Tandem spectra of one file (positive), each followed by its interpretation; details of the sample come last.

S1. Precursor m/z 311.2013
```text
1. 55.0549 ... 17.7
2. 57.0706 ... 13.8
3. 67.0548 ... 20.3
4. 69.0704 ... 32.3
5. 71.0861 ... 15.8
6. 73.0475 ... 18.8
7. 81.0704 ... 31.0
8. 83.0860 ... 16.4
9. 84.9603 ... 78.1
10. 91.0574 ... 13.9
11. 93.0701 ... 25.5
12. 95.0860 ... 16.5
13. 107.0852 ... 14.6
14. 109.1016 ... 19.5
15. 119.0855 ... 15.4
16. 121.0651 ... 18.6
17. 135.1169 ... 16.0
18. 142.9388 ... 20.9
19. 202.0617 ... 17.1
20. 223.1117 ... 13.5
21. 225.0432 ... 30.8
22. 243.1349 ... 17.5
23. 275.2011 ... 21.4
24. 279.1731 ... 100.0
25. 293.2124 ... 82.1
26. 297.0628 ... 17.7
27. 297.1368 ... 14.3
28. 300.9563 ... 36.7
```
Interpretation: Tentative composition C21H27O2+. The call may need more than this one scan. The spectrum may be mixed. RT 422 s. Energy setting: 40.

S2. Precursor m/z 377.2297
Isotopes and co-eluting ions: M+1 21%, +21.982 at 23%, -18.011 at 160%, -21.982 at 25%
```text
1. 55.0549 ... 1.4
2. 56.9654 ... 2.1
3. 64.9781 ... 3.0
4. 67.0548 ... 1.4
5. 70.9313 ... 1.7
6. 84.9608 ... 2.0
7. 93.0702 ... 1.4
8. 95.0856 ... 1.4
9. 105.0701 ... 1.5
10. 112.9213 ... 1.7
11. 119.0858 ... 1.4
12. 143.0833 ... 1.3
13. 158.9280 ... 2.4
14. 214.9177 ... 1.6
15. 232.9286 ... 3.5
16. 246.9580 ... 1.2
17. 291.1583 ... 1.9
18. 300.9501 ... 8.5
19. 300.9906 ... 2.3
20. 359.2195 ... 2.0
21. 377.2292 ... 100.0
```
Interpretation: Tentative composition C20H34NaO5+. RT 421 s. Energy setting: 40.

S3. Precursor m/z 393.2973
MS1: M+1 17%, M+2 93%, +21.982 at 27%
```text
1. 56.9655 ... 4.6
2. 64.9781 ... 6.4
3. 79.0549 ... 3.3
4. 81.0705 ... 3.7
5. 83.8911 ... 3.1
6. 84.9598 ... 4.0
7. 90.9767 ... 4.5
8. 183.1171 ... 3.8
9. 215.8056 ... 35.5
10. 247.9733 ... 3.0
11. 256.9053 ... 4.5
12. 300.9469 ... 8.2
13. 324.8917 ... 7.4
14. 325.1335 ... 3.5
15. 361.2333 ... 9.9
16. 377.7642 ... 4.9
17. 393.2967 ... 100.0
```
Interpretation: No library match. No formula scored well. Fragments with one fitting formula: 81.0705 C6H9+, 79.0549 C6H7+. RT 422 s. Energy setting: 40.

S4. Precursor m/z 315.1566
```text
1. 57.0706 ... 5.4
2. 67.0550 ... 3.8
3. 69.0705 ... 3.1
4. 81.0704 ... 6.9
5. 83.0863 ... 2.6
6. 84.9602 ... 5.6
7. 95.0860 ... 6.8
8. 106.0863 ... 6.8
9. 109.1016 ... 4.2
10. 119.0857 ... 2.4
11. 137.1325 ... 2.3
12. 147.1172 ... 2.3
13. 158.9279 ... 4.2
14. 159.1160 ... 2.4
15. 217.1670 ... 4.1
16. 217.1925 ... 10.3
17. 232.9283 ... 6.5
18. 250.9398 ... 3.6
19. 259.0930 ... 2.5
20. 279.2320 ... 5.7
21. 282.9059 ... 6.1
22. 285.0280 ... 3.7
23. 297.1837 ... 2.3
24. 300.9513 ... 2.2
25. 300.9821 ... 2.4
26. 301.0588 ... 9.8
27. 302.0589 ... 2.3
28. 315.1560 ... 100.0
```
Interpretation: Ion formula C17H24NaO4+; adduct and structure open. Another ion of the same compound would help confirm this. The spectrum may be mixed. RT 421 s. Energy setting: 40.

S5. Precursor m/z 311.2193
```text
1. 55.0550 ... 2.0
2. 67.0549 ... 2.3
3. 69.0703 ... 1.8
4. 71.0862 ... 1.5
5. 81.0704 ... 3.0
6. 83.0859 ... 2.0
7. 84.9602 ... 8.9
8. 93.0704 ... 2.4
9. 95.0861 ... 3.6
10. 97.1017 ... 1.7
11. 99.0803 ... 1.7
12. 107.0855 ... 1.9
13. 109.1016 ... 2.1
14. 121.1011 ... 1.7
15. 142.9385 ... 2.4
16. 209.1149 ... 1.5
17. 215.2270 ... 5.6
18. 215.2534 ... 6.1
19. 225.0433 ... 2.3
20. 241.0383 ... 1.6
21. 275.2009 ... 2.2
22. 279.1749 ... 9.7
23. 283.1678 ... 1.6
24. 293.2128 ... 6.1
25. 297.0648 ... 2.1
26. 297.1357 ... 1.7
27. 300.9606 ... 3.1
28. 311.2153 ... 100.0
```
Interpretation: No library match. No formula scored well. Fragments with one fitting formula: 109.1016 C8H13+, 107.0855 C8H11+, 97.1017 C7H13+, 95.0861 C7H11+, 93.0704 C7H9+, 83.0859 C6H11+, 81.0704 C6H9+, 71.0862 C5H11+, 69.0703 C5H9+, 67.0549 C5H7+, 55.0550 C4H7+. The spectrum may be mixed. RT 421 s. Energy setting: 40.

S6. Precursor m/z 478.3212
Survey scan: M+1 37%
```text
1. 285.1385 ... 3.6 <C20H17N2+>
2. 301.1692 ... 0.7
3. 329.2014 ... 2.5 <C23H25N2+>
4. 390.1964 ... 3.5
5. 405.2197 ... 4.9
6. 406.2298 ... 0.8
7. 420.2557 ... 1.3
8. 434.2589 ... 21.7 <C30H32N3+>
9. 435.2622 ... 2.2
10. 448.2731 ... 2.3
11. 449.2826 ... 3.1 <C31H35N3+•>
12. 478.3211 ... 100.0 <C33H40N3+ (precursor)>
```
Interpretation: [M+H]+ of C33H39N3; best candidate, uncertain: CCN=C1C=CC(=C(c2ccc(N(CC)CC)cc2)c2ccc(N(CC)CC)cc2)c2ccccc21. Class: Benzene and substituted derivatives. RT 421 s. Energy setting: 40.
Ranked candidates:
  CCN=C1C=CC(=C(c2ccc(N(CC)CC)cc2)c2ccc(N(CC)CC)cc2)c2ccccc21 as [M+H]+, p=53%
  cascade blue, CCNc1cc(C(=C2C=CC(=[N+](CC)CC)C=C2)c2ccc(N(CC)CC)cc2)cc2ccccc12 as [M]+, p=8%
  CCN=C1C=C(c2ccc(N(CC)CC)cc2)C(=Cc2ccc(N(CC)CC)cc2)c2ccccc21 as [M+H]+, p=6%
  none of these, p=33%

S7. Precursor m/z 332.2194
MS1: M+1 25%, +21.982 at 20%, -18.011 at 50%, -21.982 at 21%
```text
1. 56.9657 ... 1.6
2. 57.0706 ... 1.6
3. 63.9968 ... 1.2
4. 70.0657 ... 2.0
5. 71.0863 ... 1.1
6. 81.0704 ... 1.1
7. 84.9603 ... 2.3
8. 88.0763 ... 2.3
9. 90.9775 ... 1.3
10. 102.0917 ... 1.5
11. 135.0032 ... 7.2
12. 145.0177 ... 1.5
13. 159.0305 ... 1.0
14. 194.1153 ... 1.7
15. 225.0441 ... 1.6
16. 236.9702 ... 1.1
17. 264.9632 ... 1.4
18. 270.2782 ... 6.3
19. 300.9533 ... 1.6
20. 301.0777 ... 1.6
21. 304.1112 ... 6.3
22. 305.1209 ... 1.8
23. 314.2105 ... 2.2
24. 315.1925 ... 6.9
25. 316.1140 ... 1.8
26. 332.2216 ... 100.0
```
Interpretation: Tentative composition C20H30NO3+. RT 420 s. Energy setting: 40.

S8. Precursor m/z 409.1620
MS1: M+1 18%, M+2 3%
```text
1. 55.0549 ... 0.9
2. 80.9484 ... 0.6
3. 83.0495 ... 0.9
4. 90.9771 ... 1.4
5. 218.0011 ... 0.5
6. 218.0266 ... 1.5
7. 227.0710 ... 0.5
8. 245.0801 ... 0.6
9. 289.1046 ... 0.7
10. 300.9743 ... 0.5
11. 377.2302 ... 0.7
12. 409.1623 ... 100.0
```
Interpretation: Tentative composition C22H26NaO6+. A better scan would help confirm this. RT 423 s. Energy setting: 40.

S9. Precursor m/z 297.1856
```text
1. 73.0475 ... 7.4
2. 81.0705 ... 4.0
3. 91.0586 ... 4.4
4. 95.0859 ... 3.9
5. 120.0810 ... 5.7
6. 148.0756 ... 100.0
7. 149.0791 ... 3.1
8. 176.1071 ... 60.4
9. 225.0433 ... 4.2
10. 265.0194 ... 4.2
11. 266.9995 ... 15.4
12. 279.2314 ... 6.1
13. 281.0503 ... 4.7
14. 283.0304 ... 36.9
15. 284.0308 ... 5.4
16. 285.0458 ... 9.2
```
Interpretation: Probably not a sample metabolite as such: magnesium adduct ion, MgC14H29N2OS+. A better scan would help confirm this. The spectrum may be mixed. RT 422 s. Energy setting: 40.

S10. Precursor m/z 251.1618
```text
1. 57.0705 ... 5.0 <C4H9+>
2. 67.0548 ... 3.8 <C5H7+>
3. 69.0707 ... 2.8 <C5H9+>
4. 79.0547 ... 2.6 <C6H7+>
5. 81.0704 ... 5.3 <C6H9+>
6. 84.9600 ... 3.7
7. 88.0761 ... 3.2
8. 93.0701 ... 2.7 <C7H9+>
9. 95.0858 ... 5.1 <C7H11+>
10. 109.1011 ... 2.8 <C8H13+>
11. 121.1012 ... 2.8 <C9H13+>
12. 133.1011 ... 2.8 <C10H13+>
13. 137.0958 ... 1.9 <C9H13O+>
14. 147.1171 ... 2.1 <C11H15+>
15. 149.0948 ... 2.2 <C8H14NaO+>
16. 167.0857 ... 3.7
17. 177.0542 ... 2.5
18. 178.0781 ... 2.0
19. 195.0821 ... 3.5
20. 195.1009 ... 2.6
21. 196.0617 ... 5.8
22. 219.0507 ... 2.1
23. 219.1358 ... 2.3 <C12H20NaO2+>
24. 223.0757 ... 4.5
25. 224.0920 ... 2.9
26. 233.1516 ... 3.7 <C13H22NaO2+>
27. 236.9191 ... 1.9
28. 251.1617 ... 100.0 <C13H24NaO3+ (precursor)>
```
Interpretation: Tentative composition C13H24NaO3+. The call may need more than this one scan. The spectrum may be mixed. RT 421 s. Energy setting: 40.

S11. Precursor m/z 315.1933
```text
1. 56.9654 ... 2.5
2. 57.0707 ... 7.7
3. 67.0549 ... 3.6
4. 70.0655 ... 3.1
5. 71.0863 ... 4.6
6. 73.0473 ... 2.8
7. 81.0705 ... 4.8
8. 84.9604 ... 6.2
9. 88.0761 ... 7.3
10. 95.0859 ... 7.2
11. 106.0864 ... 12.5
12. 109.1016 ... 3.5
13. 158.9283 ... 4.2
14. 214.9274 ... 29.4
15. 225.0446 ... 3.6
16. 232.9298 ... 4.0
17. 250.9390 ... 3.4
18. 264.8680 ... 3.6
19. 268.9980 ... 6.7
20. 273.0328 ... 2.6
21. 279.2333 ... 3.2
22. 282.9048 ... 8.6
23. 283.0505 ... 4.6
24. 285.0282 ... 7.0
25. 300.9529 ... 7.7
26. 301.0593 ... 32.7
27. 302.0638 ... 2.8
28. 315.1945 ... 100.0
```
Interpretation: Ion formula C18H28NaO3+; adduct and structure open. Another ion of the same compound would help confirm this. The spectrum may be mixed. RT 422 s. Energy setting: 40.

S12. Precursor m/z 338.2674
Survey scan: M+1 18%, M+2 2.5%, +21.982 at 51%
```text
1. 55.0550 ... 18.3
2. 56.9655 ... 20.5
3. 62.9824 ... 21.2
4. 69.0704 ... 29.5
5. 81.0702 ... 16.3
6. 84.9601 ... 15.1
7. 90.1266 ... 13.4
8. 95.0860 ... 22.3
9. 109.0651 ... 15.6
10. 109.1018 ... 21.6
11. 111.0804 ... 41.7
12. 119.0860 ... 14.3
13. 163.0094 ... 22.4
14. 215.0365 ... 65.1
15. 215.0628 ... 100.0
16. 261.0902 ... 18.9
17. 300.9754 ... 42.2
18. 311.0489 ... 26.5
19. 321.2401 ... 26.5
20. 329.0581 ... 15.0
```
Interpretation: Tentative composition C20H36NO3+. A better scan would help confirm this. Much of the strong signal is not assigned to this ion. RT 422 s. Energy setting: 40.

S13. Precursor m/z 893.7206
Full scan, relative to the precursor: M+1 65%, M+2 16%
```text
1. 67.0547 ... 10.5 <C5H7+>
2. 69.0704 ... 4.3 <C5H9+>
3. 79.0546 ... 3.6 <C6H7+>
4. 81.0702 ... 7.6 <C6H9+>
5. 95.0860 ... 7.3 <C7H11+>
6. 300.9312 ... 5.3
7. 300.9842 ... 7.5
8. 613.4813 ... 7.4 <C37H66NaO5+>
9. 621.4818 ... 3.3
10. 709.3559 ... 2.7
11. 860.8476 ... 3.3
12. 893.7193 ... 100.0 <C55H98NaO7+ (precursor)>
```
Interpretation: Tentative composition C55H98NaO7+. RT 422 s. Energy setting: 40.

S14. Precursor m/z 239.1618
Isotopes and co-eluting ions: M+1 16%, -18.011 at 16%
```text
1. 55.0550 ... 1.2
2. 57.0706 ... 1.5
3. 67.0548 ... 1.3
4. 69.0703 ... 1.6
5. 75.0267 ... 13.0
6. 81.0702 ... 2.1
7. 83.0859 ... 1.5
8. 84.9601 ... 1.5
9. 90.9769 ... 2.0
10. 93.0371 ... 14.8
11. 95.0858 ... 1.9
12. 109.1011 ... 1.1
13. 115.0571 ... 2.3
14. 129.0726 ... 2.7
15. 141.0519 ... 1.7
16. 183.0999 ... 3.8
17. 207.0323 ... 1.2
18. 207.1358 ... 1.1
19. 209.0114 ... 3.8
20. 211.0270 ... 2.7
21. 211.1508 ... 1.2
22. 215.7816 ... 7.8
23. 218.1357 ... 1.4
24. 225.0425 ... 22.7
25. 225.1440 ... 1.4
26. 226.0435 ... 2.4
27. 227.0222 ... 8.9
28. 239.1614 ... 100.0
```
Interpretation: Likely siloxane background ion. A better scan would help confirm this. RT 421 s. Energy setting: 40.

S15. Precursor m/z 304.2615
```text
1. 56.0502 ... 18.5 <C3H6N+>
2. 57.0706 ... 16.4 <C4H9+>
3. 58.0659 ... 15.4 <C3H8N+>
4. 60.0453 ... 3.9
5. 67.0551 ... 4.8 <C5H7+>
6. 69.0707 ... 3.8
7. 71.0861 ... 7.7 <C5H11+>
8. 74.0607 ... 22.1 <C3H8NO+>
9. 81.0707 ... 4.9 <C6H9+>
10. 85.1020 ... 3.9
11. 86.0607 ... 3.3
12. 88.0762 ... 69.6 <C4H10NO+>
13. 90.9773 ... 4.2
14. 91.0548 ... 10.4 <C7H7+>
15. 95.0498 ... 4.1 <C6H7O+>
16. 95.0863 ... 4.1 <C7H11+>
17. 98.0607 ... 3.9
18. 107.0859 ... 3.4
19. 109.0652 ... 8.4 <C7H9O+>
20. 109.1018 ... 3.2
21. 118.0864 ... 16.6
22. 122.0812 ... 17.5
23. 212.2388 ... 3.4
24. 216.1274 ... 7.9
25. 216.1541 ... 3.9
26. 256.2634 ... 100.0 <C16H34NO+>
27. 257.2658 ... 7.2
28. 286.2731 ... 5.2
```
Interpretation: Tentative composition C18H35NNaO+. Another ion of the same compound would help confirm this. The spectrum may be mixed. RT 423 s. Energy setting: 40.

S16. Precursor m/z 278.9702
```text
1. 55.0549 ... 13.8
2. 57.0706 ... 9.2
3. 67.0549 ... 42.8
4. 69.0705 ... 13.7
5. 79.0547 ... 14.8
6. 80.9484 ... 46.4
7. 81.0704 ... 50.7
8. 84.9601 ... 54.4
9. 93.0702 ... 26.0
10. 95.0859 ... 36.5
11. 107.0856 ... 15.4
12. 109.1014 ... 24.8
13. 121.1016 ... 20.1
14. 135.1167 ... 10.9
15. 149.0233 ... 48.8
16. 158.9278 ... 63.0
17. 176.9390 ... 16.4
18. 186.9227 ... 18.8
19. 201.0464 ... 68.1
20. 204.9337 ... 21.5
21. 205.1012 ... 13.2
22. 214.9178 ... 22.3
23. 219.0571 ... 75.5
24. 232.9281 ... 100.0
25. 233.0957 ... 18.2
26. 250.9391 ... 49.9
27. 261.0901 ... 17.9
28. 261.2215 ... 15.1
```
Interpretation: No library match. No formula scored well. Neutral losses: C2H4 to 250.9391, C2H6O to 232.9281. Fragments with one fitting formula: 69.0705 C5H9+, 67.0549 C5H7+, 57.0706 C4H9+, 55.0549 C4H7+. The spectrum may be mixed. RT 423 s. Energy setting: 40.

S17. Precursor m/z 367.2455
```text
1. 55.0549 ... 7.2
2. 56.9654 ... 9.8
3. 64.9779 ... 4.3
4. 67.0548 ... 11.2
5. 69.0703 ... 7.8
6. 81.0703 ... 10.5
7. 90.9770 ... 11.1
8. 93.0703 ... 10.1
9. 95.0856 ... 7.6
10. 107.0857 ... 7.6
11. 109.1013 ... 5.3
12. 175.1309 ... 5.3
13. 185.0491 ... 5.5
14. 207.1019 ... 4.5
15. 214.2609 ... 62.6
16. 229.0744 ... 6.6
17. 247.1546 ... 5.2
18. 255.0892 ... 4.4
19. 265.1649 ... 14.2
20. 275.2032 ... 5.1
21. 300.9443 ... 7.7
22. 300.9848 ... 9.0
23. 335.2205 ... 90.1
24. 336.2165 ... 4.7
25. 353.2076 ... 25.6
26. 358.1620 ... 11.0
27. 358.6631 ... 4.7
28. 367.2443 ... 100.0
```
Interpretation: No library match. No formula scored well. Neutral losses: CH4O to 335.2205. Fragments with one fitting formula: 109.1013 C8H13+, 107.0857 C8H11+, 95.0856 C7H11+, 93.0703 C7H9+, 81.0703 C6H9+, 69.0703 C5H9+, 67.0548 C5H7+, 55.0549 C4H7+. The spectrum may be mixed. RT 420 s. Energy setting: 40.

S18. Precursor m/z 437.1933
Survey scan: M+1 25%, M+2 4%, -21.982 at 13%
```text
1. 300.9747 ... 0.6
2. 303.1213 ... 1.4 <C15H20NaO5+>
3. 437.1925 ... 100.0 <C24H30NaO6+ (precursor)>
```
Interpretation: Ion formula C24H30NaO6+; adduct and structure open. A better scan would help confirm this. RT 423 s. Energy setting: 40.
Ranked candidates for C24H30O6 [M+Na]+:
  Eplerenone, COC(=O)C1CC2=CC(=O)CCC2(C)C23OC2CC2(C)C(CCC24CCC(=O)O4)C13, p=24%
  CCc1ccc(C2OC3COC(c4ccc(CC)cc4)OC3C(C(O)CO)O2)cc1, p=3%
  Dimethyldibenzylidene sorbitol, Cc1ccc(C2OC3COC(c4ccc(C)c(C)c4)OC3C(C(O)CO)O2)cc1C, p=3%
  none of these, p=70%

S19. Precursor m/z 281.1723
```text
1. 55.0549 ... 6.9 <C4H7+>
2. 57.0706 ... 6.9 <C4H9+>
3. 67.0547 ... 3.2 <C5H7+>
4. 69.0342 ... 3.1 <C4H5O+>
5. 69.0704 ... 7.6 <C5H9+>
6. 71.0862 ... 4.7 <C5H11+>
7. 79.0548 ... 3.0 <C6H7+>
8. 81.0702 ... 5.6 <C6H9+>
9. 82.9454 ... 18.7
10. 83.0859 ... 4.4 <C6H11+>
11. 84.9602 ... 3.9
12. 93.0700 ... 4.8 <C7H9+>
13. 95.0859 ... 4.9 <C7H11+>
14. 97.1018 ... 4.7 <C7H13+>
15. 107.0857 ... 9.1 <C8H11+>
16. 109.1013 ... 4.6 <C8H13+>
17. 121.1015 ... 3.3 <C9H13+>
18. 131.0856 ... 3.9 <C10H11+>
19. 135.0806 ... 11.8 <C9H11O+>
20. 135.1177 ... 3.0 <C10H15+>
21. 147.1171 ... 3.0 <C11H15+>
22. 247.2437 ... 3.4
23. 249.1828 ... 6.3
24. 250.1763 ... 3.3
25. 252.9383 ... 2.9
26. 265.2520 ... 3.8
27. 267.0909 ... 8.0
28. 281.1723 ... 100.0 <C14H26NaO4+ (precursor)>
```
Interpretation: Tentative composition C14H26NaO4+. The call may need more than this one scan. The spectrum may be mixed. RT 420 s. Energy setting: 40.

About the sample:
Species: Triticum aestivum
Mass spectrometer: Thermo Q Exactive HF-X Orbitrap
Run details: extract: 80% methanol; strain: Zhoumai 22; material: grain; method: positive polarity, C18; sample source: wheat grains; chromatography: Reversed phase; Thermo Hypersil GOLD C18 (100 x 2.1mm, 1.9um)
Study: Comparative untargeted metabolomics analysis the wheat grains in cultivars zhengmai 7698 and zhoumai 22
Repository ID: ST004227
